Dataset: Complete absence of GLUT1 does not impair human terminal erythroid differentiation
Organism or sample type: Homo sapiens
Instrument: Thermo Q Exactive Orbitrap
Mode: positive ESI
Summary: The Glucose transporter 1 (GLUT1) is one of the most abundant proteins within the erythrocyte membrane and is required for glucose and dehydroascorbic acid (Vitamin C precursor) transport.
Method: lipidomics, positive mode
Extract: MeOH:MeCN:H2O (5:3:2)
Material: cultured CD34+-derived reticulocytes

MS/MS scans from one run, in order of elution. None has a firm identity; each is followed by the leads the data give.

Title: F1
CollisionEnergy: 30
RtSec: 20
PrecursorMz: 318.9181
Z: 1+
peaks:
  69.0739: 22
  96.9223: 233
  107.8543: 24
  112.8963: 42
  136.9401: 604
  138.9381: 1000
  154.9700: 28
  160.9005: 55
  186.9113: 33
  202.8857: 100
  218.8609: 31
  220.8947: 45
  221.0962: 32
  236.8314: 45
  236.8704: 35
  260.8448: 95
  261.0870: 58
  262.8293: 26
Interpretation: Reads as inorganic or metal-containing ion.

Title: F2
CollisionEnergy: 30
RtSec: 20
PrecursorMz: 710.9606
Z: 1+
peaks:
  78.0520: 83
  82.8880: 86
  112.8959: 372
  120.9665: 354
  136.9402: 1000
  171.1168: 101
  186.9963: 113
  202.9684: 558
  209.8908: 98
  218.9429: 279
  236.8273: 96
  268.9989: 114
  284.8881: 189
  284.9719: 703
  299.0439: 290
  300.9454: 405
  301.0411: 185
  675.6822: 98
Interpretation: Likely salt cluster ion: C14H24O18PNa7K+.

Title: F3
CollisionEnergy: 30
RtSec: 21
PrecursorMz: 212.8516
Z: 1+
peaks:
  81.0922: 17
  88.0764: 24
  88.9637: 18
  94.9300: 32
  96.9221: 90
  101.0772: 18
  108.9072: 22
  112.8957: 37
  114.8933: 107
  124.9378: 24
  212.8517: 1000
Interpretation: Reads as inorganic or metal-containing ion.

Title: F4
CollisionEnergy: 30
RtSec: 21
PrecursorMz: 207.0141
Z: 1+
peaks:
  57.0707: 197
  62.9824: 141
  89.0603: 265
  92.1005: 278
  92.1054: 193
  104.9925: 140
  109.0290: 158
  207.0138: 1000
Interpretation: Ion formula C5H9KN2NaO3+; adduct and structure open. Another ion of the same compound would help confirm this.

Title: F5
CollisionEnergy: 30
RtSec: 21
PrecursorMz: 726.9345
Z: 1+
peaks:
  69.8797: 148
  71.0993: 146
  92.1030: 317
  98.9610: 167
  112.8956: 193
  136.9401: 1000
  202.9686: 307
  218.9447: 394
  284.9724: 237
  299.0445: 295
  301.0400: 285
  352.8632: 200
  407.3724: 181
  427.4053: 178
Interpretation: Likely salt cluster ion: C14H24O18PNa6K2+. This scan alone may not settle the call.

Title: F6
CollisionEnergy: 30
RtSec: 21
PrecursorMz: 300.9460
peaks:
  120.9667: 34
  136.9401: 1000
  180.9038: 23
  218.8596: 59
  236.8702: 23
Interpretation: Likely salt cluster ion: C6H9O6Na2K2+.

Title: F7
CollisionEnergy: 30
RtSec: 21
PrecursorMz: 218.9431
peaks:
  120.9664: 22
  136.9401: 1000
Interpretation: Reads as inorganic or metal-containing ion.

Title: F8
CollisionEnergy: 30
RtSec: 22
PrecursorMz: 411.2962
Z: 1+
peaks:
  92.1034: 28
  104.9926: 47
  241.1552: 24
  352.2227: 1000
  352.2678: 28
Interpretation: Ranked ion formulas (unconfirmed): C21H39N4O4+ 0.32.
